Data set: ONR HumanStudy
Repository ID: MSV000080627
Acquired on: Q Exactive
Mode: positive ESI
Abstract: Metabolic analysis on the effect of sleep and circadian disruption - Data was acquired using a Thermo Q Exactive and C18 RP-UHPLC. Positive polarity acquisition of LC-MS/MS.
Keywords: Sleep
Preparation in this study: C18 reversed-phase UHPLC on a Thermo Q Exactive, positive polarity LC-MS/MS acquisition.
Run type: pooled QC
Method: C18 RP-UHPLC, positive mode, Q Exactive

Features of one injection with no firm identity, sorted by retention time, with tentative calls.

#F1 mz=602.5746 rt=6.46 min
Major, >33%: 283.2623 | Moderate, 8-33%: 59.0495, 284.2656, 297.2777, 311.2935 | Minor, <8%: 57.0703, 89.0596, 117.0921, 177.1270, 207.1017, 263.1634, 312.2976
No confident match or formula.

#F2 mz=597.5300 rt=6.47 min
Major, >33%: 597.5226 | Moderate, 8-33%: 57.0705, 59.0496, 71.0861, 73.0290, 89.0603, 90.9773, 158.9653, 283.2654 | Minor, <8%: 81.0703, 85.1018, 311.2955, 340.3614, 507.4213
Unassigned.

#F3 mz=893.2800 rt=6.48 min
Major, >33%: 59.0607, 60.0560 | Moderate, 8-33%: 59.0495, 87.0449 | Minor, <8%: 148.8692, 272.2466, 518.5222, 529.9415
Unassigned.
